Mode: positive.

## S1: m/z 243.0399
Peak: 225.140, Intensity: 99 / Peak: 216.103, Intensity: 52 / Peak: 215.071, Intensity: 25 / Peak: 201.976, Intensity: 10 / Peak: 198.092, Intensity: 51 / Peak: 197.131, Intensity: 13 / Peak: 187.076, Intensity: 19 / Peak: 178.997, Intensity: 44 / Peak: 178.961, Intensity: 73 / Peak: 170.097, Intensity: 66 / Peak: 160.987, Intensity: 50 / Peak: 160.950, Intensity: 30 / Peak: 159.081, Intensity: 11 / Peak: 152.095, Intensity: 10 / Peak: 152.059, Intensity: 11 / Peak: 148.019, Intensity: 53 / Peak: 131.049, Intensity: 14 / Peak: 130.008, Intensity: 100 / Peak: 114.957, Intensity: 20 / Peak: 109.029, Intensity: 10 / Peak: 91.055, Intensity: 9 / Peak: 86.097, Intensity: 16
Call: By mass alone: 131.049 C9H7O+, 109.029 C6H5O2+, 91.055 C7H7+. Observed at 11.8 min.

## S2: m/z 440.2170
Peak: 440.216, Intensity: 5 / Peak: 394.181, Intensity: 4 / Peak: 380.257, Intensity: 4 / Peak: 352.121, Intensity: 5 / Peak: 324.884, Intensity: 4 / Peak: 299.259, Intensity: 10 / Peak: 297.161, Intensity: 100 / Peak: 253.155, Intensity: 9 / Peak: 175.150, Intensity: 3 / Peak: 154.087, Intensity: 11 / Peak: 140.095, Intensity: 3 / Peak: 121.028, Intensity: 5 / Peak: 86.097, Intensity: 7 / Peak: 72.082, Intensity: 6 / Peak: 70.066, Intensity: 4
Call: By mass alone: 154.087 C8H12NO2+, 86.097 C5H12N+, 72.082 C4H10N+. Ranked ion formulas (unconfirmed): C24H30N3O5+, score 0.09. Observed at 11.8 min.

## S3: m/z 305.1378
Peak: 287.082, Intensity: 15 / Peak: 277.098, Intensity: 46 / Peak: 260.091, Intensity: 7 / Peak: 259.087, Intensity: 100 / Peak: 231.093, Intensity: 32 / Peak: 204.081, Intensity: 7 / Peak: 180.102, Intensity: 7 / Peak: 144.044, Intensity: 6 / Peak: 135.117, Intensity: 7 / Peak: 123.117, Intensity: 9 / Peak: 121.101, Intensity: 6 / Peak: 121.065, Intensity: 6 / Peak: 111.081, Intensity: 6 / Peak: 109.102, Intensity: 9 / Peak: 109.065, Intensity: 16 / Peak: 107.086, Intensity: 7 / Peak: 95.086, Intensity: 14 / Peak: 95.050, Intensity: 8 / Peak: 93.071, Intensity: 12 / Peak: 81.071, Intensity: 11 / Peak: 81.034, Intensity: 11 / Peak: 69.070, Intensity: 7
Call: By mass alone: 123.117 C9H15+, 121.101 C9H13+, 121.065 C8H9O+, 111.081 C7H11O+, 109.102 C8H13+, 109.065 C7H9O+, 107.086 C8H11+, 95.086 C7H11+, 95.050 C6H7O+, 93.071 C7H9+, 81.071 C6H9+, 81.034 C5H5O+, 69.070 C5H9+. Observed at 11.8 min.

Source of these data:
Source given for the study: cereal vinegar sediment (food)
Mass spectrometer: Q Exactive HF-X
Method: positive mode, HSS T3, Q Exactive HF-X
Extract: 80% methanol
Material: cereal vinegar sediment
Study: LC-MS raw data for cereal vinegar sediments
Keywords: cereal vinegar sediment, LC-MS
